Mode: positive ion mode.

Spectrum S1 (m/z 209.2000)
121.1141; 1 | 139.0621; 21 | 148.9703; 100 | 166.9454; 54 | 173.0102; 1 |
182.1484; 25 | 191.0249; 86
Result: Reads as siloxane background ion. This scan alone may not settle the call. Estimated probability 0.93. Retention 30.6 min.

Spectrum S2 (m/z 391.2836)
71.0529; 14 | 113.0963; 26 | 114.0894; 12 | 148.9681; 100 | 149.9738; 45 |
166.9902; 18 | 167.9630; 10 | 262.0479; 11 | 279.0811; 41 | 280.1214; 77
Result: Tentative composition C24H39O4+. This scan alone may not settle the call. Some main peaks are unassigned, so the spectrum may be mixed. Retention 30.7 min.

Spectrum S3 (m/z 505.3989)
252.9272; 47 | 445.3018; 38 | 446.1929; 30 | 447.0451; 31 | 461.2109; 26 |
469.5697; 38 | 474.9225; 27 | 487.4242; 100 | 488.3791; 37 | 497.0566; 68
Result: Tentative composition C30H53N2O4+. This scan alone may not settle the call. Some main peaks are unassigned, so the spectrum may be mixed. Retention 30.7 min.

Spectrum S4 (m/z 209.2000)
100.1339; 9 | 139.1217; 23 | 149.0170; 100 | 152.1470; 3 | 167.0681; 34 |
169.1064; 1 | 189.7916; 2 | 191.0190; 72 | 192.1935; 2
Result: Reads as siloxane background ion. This scan alone may not settle the call. Estimated probability 0.93. Retention 30.9 min.

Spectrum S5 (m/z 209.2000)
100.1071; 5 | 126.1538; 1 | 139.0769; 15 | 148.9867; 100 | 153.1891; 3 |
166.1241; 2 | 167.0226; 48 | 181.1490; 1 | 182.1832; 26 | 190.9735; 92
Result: Reads as siloxane background ion. This scan alone may not settle the call. Estimated probability 0.93. Retention 31.1 min.

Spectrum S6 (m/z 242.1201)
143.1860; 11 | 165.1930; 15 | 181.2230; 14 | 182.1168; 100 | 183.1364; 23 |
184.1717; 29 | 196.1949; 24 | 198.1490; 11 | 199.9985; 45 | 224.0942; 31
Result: Tentative composition C12H20NO2S+. Some main peaks are unassigned, so the spectrum may be mixed. Retention 31.3 min.

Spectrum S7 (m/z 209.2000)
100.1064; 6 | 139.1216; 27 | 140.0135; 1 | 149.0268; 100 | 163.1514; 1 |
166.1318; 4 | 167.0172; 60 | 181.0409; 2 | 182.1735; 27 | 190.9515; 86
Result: Tentative composition C13H25N2+. This scan alone may not settle the call. Some main peaks are unassigned, so the spectrum may be mixed. Retention 31.7 min.

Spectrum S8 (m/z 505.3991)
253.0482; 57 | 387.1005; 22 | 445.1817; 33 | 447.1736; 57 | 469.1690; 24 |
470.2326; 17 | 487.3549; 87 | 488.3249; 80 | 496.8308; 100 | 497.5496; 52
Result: Tentative composition C30H53N2O4+. This scan alone may not settle the call. Some main peaks are unassigned, so the spectrum may be mixed. Retention 31.8 min.

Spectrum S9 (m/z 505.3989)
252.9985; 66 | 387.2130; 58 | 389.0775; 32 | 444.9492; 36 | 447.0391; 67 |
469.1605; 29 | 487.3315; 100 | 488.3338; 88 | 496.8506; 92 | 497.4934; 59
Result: Tentative composition C30H53N2O4+. This scan alone may not settle the call. Some main peaks are unassigned, so the spectrum may be mixed. Retention 32.0 min.

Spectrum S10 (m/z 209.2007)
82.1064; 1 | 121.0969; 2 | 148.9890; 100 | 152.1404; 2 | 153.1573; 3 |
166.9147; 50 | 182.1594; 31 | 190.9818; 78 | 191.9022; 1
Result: Tentative composition C13H25N2+. This scan alone may not settle the call. Some main peaks are unassigned, so the spectrum may be mixed. Retention 32.0 min.

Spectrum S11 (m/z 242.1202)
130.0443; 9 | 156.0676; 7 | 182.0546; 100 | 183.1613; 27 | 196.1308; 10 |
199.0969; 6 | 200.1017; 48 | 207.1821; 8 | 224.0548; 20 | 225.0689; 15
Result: Tentative composition C12H20NO2S+. This scan alone may not settle the call. Some main peaks are unassigned, so the spectrum may be mixed. Retention 32.1 min.

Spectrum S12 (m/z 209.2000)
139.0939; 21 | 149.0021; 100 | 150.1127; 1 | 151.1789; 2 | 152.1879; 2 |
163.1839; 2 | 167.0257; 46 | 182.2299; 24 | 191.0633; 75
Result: Tentative composition C13H25N2+. This scan alone may not settle the call. Some main peaks are unassigned, so the spectrum may be mixed. Retention 32.2 min.

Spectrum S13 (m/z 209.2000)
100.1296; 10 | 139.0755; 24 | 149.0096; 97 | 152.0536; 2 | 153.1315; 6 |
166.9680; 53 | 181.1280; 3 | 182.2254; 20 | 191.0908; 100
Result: Tentative composition C13H25N2+. This scan alone may not settle the call. Some main peaks are unassigned, so the spectrum may be mixed. Retention 32.3 min.

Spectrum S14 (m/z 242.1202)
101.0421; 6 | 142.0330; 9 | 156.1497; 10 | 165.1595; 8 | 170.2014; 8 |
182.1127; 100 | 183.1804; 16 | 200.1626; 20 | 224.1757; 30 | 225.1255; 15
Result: Tentative composition C12H20NO2S+. Estimated probability 0.70. Retention 32.4 min.
Annotated peaks: 101.0421: C5H9S+

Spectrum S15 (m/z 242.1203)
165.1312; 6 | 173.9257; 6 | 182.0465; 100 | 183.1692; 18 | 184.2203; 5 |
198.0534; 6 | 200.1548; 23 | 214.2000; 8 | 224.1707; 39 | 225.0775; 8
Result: Tentative composition C12H20NO2S+. This scan alone may not settle the call. Some main peaks are unassigned, so the spectrum may be mixed. Retention 32.5 min.

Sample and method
Mass spectrometer: LTQ Velos ETD
Study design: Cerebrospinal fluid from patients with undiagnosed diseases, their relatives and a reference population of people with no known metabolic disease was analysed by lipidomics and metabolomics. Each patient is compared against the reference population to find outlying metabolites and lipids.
Method: LC-MS/MS lipidomics, positive mode
Run type: pooled QC
Dataset: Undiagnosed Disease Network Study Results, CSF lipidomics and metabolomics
